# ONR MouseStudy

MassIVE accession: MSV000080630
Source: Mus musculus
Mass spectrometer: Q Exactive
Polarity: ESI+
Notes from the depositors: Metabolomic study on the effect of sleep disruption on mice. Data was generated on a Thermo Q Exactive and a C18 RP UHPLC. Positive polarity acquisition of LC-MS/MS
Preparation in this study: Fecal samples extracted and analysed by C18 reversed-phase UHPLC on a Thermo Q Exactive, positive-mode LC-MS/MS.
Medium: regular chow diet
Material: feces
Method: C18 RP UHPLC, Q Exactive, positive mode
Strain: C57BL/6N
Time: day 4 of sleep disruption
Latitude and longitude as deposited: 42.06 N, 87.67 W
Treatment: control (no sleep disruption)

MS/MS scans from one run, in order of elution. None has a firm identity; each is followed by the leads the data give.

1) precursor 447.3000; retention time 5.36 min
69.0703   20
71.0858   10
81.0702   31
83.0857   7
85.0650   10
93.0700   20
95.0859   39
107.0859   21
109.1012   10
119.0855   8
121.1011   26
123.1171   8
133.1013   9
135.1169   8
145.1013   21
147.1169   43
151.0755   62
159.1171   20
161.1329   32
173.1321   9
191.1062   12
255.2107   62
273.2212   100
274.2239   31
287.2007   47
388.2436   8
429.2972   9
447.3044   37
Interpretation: By mass alone: 161.1329 C12H17+, 159.1171 C12H15+, 147.1169 C11H15+, 145.1013 C11H13+, 135.1169 C10H15+, 133.1013 C10H13+, 123.1171 C9H15+, 121.1011 C9H13+, 119.0855 C9H11+, 109.1012 C8H13+, 107.0859 C8H11+, 95.0859 C7H11+, 93.0700 C7H9+, 83.0857 C6H11+, 81.0702 C6H9+, 71.0858 C5H11+, 69.0703 C5H9+. Tentative formulas, best first: C29H39N2O2+ 0.30. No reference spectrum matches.

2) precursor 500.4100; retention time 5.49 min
73.0287   38 <C3H5O2+>
81.0701   54 <C6H9+>
93.0700   33 <C7H9+>
95.0857   100 <C7H11+>
107.0858   43 <C8H11+>
109.1014   72 <C8H13+>
111.0804   37 <C7H11O+>
119.0859   41 <C9H11+>
121.1014   69 <C9H13+>
123.1170   37 <C9H15+>
133.1014   41 <C10H13+>
135.1169   57 <C10H15+>
147.1172   32 <C11H15+>
149.1327   47 <C11H17+>
161.1324   42 <C12H17+>
163.1485   69 <C12H19+>
175.1487   33 <C13H19+>
177.1640   37 <C13H21+>
189.1645   47 <C14H21+>
195.1748   29 <C13H23O+>
203.1797   72 <C15H23+>
215.1801   44 <C16H23+>
219.1741   33 <C15H23O+>
229.1954   41 <C17H25+>
247.2056   52 <C17H27O+>
423.3626   80 <C30H47O+ loss of C2H7NO2>
424.3685   32
441.3727   66 <C30H49O2+ loss of C2H5NO>
Interpretation: Best ion formula, uncertain: C32H54NO3+.

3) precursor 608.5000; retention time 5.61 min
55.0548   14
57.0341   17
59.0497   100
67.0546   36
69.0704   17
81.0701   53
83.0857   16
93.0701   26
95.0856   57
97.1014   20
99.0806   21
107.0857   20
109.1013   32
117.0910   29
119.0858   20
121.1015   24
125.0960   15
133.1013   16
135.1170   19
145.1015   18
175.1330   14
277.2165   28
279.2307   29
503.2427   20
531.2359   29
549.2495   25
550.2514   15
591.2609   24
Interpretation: By mass alone: 145.1015 C11H13+, 135.1170 C10H15+, 133.1013 C10H13+, 121.1015 C9H13+, 119.0858 C9H11+, 109.1013 C8H13+, 107.0857 C8H11+, 97.1014 C7H13+, 95.0856 C7H11+, 93.0701 C7H9+, 83.0857 C6H11+, 81.0701 C6H9+, 69.0704 C5H9+, 67.0546 C5H7+, 59.0497 C3H7O+, 57.0341 C3H5O+, 55.0548 C4H7+. Tentative formulas, best first: C33H71NO6P+ 0.13. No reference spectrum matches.

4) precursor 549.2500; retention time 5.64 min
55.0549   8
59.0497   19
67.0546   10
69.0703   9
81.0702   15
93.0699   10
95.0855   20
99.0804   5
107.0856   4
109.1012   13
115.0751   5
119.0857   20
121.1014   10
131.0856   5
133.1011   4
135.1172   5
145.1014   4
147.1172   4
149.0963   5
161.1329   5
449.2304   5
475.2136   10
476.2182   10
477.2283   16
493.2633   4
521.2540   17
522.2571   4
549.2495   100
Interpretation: Losses from the precursor: CO to 521.2540. By mass alone: 161.1329 C12H17+, 147.1172 C11H15+, 145.1014 C11H13+, 135.1172 C10H15+, 133.1011 C10H13+, 131.0856 C10H11+, 121.1014 C9H13+, 119.0857 C9H11+, 109.1012 C8H13+, 107.0856 C8H11+, 95.0855 C7H11+, 93.0699 C7H9+, 81.0702 C6H9+, 69.0703 C5H9+, 67.0546 C5H7+, 59.0497 C3H7O+, 55.0549 C4H7+. Tentative formulas, best first: C32H37O8+ 0.17. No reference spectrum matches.

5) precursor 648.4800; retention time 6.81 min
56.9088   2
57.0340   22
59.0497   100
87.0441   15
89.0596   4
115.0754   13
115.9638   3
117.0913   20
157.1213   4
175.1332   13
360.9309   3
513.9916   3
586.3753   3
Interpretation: By mass alone: 87.0441 C4H7O2+, 59.0497 C3H7O+, 57.0340 C3H5O+. Tentative formulas, best first: C38H66NO7+ 0.23. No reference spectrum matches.

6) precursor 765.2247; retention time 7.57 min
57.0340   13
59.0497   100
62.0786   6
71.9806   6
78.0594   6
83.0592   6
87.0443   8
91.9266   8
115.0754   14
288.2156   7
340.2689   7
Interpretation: By mass alone: 87.0443 C4H7O2+, 59.0497 C3H7O+, 57.0340 C3H5O+. Formula: undetermined. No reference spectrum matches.
